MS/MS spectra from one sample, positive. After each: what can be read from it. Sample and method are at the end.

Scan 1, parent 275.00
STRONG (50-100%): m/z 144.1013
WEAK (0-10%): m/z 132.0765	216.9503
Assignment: Reads as inorganic or metal-containing ion. A better scan would help confirm this. (p = 0.78). Retention time: 75 s.

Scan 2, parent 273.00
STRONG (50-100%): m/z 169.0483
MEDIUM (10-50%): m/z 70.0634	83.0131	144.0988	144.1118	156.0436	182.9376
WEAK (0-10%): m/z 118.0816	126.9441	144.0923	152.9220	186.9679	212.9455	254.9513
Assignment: Reads as inorganic or metal-containing ion. A better scan would help confirm this. (p = 0.78). Retention time: 75 s.

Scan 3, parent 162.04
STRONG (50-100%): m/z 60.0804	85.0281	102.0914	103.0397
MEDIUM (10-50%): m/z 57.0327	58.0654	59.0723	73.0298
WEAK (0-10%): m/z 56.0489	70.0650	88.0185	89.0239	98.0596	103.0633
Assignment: Low-mass fragments fit 85.0281 C4H5O2+, 58.0654 C3H8N+. Retention time: 75 s.

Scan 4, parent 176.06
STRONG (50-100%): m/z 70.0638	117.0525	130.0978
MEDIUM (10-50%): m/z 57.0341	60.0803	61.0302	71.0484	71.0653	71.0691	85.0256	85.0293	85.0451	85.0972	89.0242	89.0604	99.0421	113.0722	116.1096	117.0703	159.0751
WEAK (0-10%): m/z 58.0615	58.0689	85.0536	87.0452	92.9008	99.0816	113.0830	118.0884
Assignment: Reads as inorganic or metal-containing ion. A better scan would help confirm this. (p = 0.78). Retention time: 75 s.

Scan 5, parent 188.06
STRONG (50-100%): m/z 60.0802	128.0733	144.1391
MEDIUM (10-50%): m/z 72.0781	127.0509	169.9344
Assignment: Reads as inorganic or metal-containing ion. A better scan would help confirm this. (p = 0.78) The spectrum may be mixed. Retention time: 76 s.

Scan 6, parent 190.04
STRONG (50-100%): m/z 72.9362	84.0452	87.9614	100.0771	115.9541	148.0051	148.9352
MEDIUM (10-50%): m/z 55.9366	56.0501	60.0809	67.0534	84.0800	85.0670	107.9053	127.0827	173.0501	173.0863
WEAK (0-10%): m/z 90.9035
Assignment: Reads as inorganic or metal-containing ion. A better scan would help confirm this. (p = 0.78). Retention time: 76 s.

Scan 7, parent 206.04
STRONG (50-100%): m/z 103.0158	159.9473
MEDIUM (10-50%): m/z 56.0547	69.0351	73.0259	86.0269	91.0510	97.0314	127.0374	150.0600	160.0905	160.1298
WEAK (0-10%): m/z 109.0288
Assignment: Reads as inorganic or metal-containing ion. A better scan would help confirm this. (p = 0.78). Retention time: 76 s.

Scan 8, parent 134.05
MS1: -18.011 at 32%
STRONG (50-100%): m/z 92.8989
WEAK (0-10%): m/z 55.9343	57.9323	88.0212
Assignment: Reads as inorganic or metal-containing ion. (p = 0.80). Retention time: 76 s.

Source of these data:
Organism: Mus musculus
Mass spectrometer: ABI Sciex 5600 TripleTOF
Sample: genotype: Ahr knockout (Ahr-/-); treatment: none (chow diet); material: serum; chromatography: Reversed phase; ACQUITY UPLC BEH C18 (100 x 2.1mm,1.7um)
Data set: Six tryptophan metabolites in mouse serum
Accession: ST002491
